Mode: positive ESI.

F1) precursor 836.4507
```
127.0866 <9>
155.0815 <8>
171.0766 <14> "C7H11N2O3+"
183.1494 <7> "C10H19N2O+"
211.1806 <21> "C12H23N2O+"
229.1550 <72> "C11H21N2O3+"
239.1755 <6> "C13H23N2O2+"
286.1769 <12>
353.2180 <12>
399.2242 <100>
410.2402 <25>
523.2876 <8>
580.3080 <9>
836.4456 <21> "precursor"
```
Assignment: Ion formula probably C38H62N9O12+. Another ion of the same compound would help confirm this. Retention time: 5.0 min.

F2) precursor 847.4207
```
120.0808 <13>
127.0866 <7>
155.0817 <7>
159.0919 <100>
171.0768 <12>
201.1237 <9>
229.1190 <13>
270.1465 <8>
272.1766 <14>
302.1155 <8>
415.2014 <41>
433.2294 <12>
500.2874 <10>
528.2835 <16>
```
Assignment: Small ions: 171.0768 C7H11N2O3+, 159.0919 C10H11N2+, 120.0808 C8H10N+. Often a marker: 159.0919 (tryptophan immonium); isomers are possible. No confident formula. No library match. Retention time: 5.0 min.

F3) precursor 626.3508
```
86.0601 <9> "C4H8NO+"
86.0964 <100> "C5H12N+"
127.0866 <9>
129.1024 <17> "C6H13N2O+"
147.0766 <9> "C5H11N2O3+"
187.0869 <17> "C11H11N2O+"
211.1084 <10> "C10H15N2O3+"
215.0820 <52> "C12H11N2O2+"
229.1552 <18> "C11H21N2O3+"
296.1978 <11> "C15H26N3O3+"
324.1925 <33>
381.2144 <93> "C18H29N4O5+"
399.2239 <11> "C18H31N4O6+"
480.2817 <20> "C23H38N5O6+ loss of C5H10N2O3"
```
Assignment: Likely formula C28H47N7O9 ([M+H]+, ion C28H48N7O9+). Retention time: 5.0 min.

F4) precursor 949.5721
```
141.1017 <10> "C7H13N2O+"
169.0967 <19> "C8H13N2O2+"
169.1332 <12> "C9H17N2O+"
197.1281 <11> "C10H17N2O2+"
282.1813 <8> "C14H24N3O3+"
294.1814 <14> "C15H24N3O3+"
325.1868 <8>
339.2025 <8>
407.2661 <9>
438.2712 <10>
439.2742 <8> "C30H35N2O+"
512.3071 <87>
513.3100 <100>
794.4811 <9>
```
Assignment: Likely formula C25H38N4O5 ([2M+H]+, ion C50H77N8O10+). Another ion of the same compound would help confirm this. Retention time: 5.0 min.

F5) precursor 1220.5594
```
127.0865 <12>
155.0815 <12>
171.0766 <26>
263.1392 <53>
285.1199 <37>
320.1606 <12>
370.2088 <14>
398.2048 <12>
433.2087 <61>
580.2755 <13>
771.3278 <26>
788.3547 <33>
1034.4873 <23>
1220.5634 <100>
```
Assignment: Small ions: 171.0766 C7H11N2O3+. No confident formula. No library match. Retention time: 5.1 min.

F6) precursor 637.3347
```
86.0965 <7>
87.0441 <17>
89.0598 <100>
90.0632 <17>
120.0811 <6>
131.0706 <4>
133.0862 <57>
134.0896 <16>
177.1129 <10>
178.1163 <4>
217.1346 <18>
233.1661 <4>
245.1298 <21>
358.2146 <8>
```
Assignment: Small ions: 133.0862 C6H13O3+, 120.0811 C8H10N+, 89.0598 C4H9O2+, 87.0441 C4H7O2+, 86.0965 C5H12N+. Often a marker: 133.0862 (polyethylene glycol unit), 89.0598 (polyethylene glycol unit); isomers are possible. No confident formula. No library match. Retention time: 5.1 min.

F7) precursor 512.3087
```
70.0651 <100> "C4H8N+"
72.0807 <43> "C4H10N+"
86.0963 <31> "C5H12N+"
98.0600 <22> "C5H8NO+"
130.0651 <23> "C9H8N+"
159.0917 <25> "C10H11N2+"
169.1335 <60> "C9H17N2O+"
197.1285 <46> "C10H17N2O2+"
229.1549 <31> "C11H21N2O3+"
239.1181 <16> "C15H15N2O+"
256.1447 <18> "C15H18N3O+"
294.1816 <30> "C15H24N3O3+"
326.2076 <21> "C16H28N3O4+ loss of C8H14N2O3"
512.3062 <37> "precursor"
```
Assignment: Ion formula probably C24H42N5O7+. Retention time: 5.1 min.

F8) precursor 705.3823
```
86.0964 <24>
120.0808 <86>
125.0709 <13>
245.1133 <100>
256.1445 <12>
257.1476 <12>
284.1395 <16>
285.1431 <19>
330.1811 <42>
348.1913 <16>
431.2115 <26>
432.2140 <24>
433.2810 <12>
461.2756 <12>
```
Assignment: Small ions: 125.0709 C6H9N2O+, 120.0808 C8H10N+, 86.0964 C5H12N+. Often a marker: 120.0808 (phenylalanine immonium), 86.0964 (leucine or isoleucine immonium); isomers are possible. No confident formula. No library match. Retention time: 5.1 min.

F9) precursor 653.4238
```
86.0962 <42> "C5H12N+"
116.0704 <15> "C5H10NO2+"
120.0806 <100> "C8H10N+"
177.1022 <18> "C10H13N2O+"
183.1493 <29> "C10H19N2O+"
191.0663 <13> "C6H11N2O5+"
211.1442 <16> "C11H19N2O2+"
215.1029 <19> "C9H15N2O4+"
342.1815 <19> "C19H24N3O3+"
425.2043 <31> "C19H29N4O7+"
455.2658 <22> "C24H39O8+ loss of C8H18N6"
522.3280 <12> "C26H44N5O6+ loss of C6H13NO2"
540.3394 <28> "C26H46N5O7+ loss of C6H11NO"
554.3338 <14> "C30H44N5O5+ loss of C2H13NO3"
```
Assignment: Ion formula probably C32H57N6O8+. Retention time: 5.1 min.

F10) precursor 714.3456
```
86.0612 <26>
86.0976 <17>
127.0885 <12>
143.0838 <8>
155.0839 <8>
171.0793 <20> "C10H9N3+•"
263.1093 <5> "C7H15N6O5+"
263.1438 <100> "C19H19O+"
264.1472 <61> "C14H20N2O3+•"
320.1667 <12> "C10H22N7O5+"
321.1696 <9> "C18H25O5+"
388.2154 <5> "C11H30N7O8+"
433.2171 <55>
434.2198 <93>
```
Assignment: Likely formula C34H47N7O10 ([M+H]+, ion C34H48N7O10+). This scan alone may not settle the call. Retention time: 5.1 min.

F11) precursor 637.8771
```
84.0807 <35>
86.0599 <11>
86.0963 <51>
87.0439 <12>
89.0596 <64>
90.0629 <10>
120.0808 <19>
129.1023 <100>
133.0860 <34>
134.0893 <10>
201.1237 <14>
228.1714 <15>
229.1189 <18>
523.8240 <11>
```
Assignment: Small ions: 133.0860 C6H13O3+, 129.1023 C6H13N2O+, 120.0808 C8H10N+, 89.0596 C4H9O2+, 87.0439 C4H7O2+, 86.0963 C5H12N+, 86.0599 C4H8NO+, 84.0807 C5H10N+. Often a marker: 133.0860 (polyethylene glycol unit), 120.0808 (phenylalanine immonium), 89.0596 (polyethylene glycol unit); isomers are possible. No confident formula. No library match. Retention time: 5.1 min.

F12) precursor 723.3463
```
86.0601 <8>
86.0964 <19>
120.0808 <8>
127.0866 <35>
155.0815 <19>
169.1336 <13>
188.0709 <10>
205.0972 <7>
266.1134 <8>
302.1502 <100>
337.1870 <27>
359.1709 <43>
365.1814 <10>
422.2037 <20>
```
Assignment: Small ions: 169.1336 C9H17N2O+, 120.0808 C8H10N+, 86.0964 C5H12N+, 86.0601 C4H8NO+. Often a marker: 86.0964 (leucine or isoleucine immonium); isomers are possible. No confident formula. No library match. Retention time: 5.1 min.

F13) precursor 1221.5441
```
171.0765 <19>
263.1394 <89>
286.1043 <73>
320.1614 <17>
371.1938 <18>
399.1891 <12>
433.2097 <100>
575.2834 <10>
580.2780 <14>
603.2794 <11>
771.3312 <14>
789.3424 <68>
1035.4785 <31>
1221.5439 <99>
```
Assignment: Small ions: 171.0765 C7H11N2O3+. No confident formula. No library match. Retention time: 5.1 min.

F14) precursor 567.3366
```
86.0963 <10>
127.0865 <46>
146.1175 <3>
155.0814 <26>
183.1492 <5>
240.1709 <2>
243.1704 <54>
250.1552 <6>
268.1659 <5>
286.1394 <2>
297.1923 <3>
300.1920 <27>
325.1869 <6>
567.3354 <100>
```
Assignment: Small ions: 86.0963 C5H12N+. Often a marker: 86.0963 (leucine or isoleucine immonium); isomers are possible. No confident formula. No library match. Retention time: 5.1 min.

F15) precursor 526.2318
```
86.0963 <6> "C5H12N+"
116.0705 <5> "C5H10NO2+"
120.0807 <8> "C8H10N+"
151.0865 <3>
179.0816 <8> "C9H11N2O2+"
207.0766 <4>
208.1081 <20> "C10H14N3O2+"
235.1078 <4>
236.1032 <100> "C11H14N3O3+"
261.1235 <3>
263.1390 <5> "C14H19N2O3+"
264.0984 <10> "C12H14N3O4+"
333.1557 <17> "C16H21N4O4+ loss of C10H11NO3"
361.1502 <6> "C17H21N4O5+ loss of C9H11NO2"
```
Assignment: Likely formula C26H31N5O7 ([M+H]+, ion C26H32N5O7+). Retention time: 5.1 min.

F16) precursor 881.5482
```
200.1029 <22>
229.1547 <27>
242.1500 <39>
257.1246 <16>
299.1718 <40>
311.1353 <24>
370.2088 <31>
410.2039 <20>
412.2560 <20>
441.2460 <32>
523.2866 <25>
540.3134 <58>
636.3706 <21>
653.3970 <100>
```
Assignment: No confident formula. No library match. Retention time: 5.2 min.

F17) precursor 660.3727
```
86.0963 <52> "C5H12N+"
120.0807 <58> "C8H10N+"
127.0866 <100>
155.0815 <73>
183.1493 <39> "C10H19N2O+"
211.1443 <24> "C11H19N2O2+"
217.1338 <51> "C13H17N2O+"
245.1288 <28> "C14H17N2O2+"
268.1661 <20> "C13H22N3O3+"
279.1708 <33> "C15H23N2O3+"
302.1504 <34> "C16H20N3O3+"
376.2235 <100>
433.2447 <73> "C22H33N4O5+"
532.3115 <26>
```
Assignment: Likely formula C32H49N7O8 ([M+H]+, ion C32H50N7O8+). Retention time: 5.2 min.

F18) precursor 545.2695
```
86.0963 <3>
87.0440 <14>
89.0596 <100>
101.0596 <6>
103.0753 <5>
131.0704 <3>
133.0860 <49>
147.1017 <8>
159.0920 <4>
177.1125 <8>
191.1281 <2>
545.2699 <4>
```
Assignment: Small ions: 147.1017 C7H15O3+, 133.0860 C6H13O3+, 103.0753 C5H11O2+, 101.0596 C5H9O2+, 89.0596 C4H9O2+, 87.0440 C4H7O2+. Often a marker: 133.0860 (polyethylene glycol unit), 89.0596 (polyethylene glycol unit); isomers are possible. Tentative formulas, best first: C25H41N2O11+ (95% of fragment height); C29H41N2O6S+ (100% of fragment height). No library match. Retention time: 5.2 min.

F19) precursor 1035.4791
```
120.0808 <46> "C8H10N+"
127.0867 <33>
143.0816 <20> "C6H11N2O2+"
155.0816 <24>
171.0768 <48> "C7H11N2O3+"
201.1238 <19> "C9H17N2O3+"
263.1400 <100> "C14H19N2O3+"
286.1048 <80>
320.1621 <18>
371.1944 <18>
433.2105 <91>
456.2114 <17>
575.2859 <29>
603.2804 <57>
```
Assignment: Ion formula probably C49H67N10O15+. Another ion of the same compound would help confirm this. Retention time: 5.2 min.

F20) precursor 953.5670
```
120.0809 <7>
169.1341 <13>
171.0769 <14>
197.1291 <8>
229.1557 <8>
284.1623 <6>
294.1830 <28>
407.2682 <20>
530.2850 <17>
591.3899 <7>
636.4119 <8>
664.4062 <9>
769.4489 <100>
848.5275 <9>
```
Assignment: Small ions: 171.0769 C7H11N2O3+, 169.1341 C9H17N2O+, 120.0809 C8H10N+. No confident formula. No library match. Retention time: 5.2 min.

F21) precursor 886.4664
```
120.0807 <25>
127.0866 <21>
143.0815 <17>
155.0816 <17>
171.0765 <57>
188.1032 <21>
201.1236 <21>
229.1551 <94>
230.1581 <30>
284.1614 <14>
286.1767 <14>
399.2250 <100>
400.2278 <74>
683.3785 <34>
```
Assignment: Small ions: 171.0765 C7H11N2O3+, 143.0815 C6H11N2O2+, 120.0807 C8H10N+. Often a marker: 120.0807 (phenylalanine immonium); isomers are possible. No confident formula. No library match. Retention time: 5.2 min.

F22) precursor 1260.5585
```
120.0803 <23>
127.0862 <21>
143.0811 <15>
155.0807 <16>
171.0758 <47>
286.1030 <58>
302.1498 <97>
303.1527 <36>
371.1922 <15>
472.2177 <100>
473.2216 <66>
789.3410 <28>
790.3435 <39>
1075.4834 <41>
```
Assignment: Small ions: 171.0758 C7H11N2O3+, 143.0811 C6H11N2O2+, 120.0803 C8H10N+. Often a marker: 120.0803 (phenylalanine immonium); isomers are possible. No confident formula. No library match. Retention time: 5.2 min.

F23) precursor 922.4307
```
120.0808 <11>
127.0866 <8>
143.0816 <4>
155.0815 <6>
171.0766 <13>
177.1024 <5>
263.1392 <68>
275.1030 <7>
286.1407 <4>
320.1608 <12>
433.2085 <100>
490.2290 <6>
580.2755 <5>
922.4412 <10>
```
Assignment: Small ions: 171.0766 C7H11N2O3+, 120.0808 C8H10N+. No confident formula. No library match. Retention time: 5.2 min.

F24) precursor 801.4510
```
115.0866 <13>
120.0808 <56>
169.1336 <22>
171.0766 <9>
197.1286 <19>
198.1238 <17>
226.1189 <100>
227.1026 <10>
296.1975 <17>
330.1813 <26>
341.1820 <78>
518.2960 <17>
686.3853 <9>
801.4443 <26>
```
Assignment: Small ions: 171.0766 C7H11N2O3+, 169.1336 C9H17N2O+, 120.0808 C8H10N+, 115.0866 C5H11N2O+. Often a marker: 120.0808 (phenylalanine immonium); isomers are possible. No confident formula. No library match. Retention time: 5.2 min.

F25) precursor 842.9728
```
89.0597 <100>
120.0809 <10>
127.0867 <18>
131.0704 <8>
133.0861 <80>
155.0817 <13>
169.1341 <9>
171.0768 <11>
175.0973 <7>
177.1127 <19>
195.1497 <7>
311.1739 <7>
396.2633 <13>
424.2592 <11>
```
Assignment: Small ions: 171.0768 C7H11N2O3+, 169.1341 C9H17N2O+, 133.0861 C6H13O3+, 131.0704 C6H11O3+, 120.0809 C8H10N+, 89.0597 C4H9O2+. Often a marker: 133.0861 (polyethylene glycol unit), 89.0597 (polyethylene glycol unit); isomers are possible. No confident formula. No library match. Retention time: 5.2 min.

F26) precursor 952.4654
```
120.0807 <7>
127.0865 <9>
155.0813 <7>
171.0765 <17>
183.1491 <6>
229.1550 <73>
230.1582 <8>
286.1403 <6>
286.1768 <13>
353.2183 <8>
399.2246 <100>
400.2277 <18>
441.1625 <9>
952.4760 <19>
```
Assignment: Small ions: 171.0765 C7H11N2O3+, 120.0807 C8H10N+. No confident formula. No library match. Retention time: 5.2 min.

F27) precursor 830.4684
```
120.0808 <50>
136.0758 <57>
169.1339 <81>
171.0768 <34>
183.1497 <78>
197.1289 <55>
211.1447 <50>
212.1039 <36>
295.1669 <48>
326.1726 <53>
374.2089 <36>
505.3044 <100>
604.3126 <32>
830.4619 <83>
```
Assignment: Small ions: 171.0768 C7H11N2O3+, 169.1339 C9H17N2O+, 136.0758 C8H10NO+, 120.0808 C8H10N+. Often a marker: 136.0758 (tyrosine immonium), 120.0808 (phenylalanine immonium); isomers are possible. No confident formula. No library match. Retention time: 5.3 min.

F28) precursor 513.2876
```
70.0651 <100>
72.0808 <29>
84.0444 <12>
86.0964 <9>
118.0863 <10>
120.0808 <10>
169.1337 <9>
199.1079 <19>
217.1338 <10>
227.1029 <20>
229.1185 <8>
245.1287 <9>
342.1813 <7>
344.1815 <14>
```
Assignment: Small ions: 169.1337 C9H17N2O+, 120.0808 C8H10N+, 118.0863 C5H12NO2+, 86.0964 C5H12N+, 84.0444 C4H6NO+, 72.0808 C4H10N+, 70.0651 C4H8N+. Often a marker: 70.0651 (proline immonium); isomers are possible. No confident formula. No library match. Retention time: 5.3 min.

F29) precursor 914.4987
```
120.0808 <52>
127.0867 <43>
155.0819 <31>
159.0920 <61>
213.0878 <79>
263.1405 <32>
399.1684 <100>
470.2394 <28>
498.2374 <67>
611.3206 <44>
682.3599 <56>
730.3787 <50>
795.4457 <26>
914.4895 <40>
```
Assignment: Small ions: 159.0920 C10H11N2+, 120.0808 C8H10N+. Often a marker: 159.0920 (tryptophan immonium), 120.0808 (phenylalanine immonium); isomers are possible. No confident formula. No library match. Retention time: 5.3 min.

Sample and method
Species: Burkholderia
MS platform: Orbitrap ID-X
Medium: 2S4G
Extract: XAD resin
Method: Orbitrap ID-X LC-MS/MS
Project: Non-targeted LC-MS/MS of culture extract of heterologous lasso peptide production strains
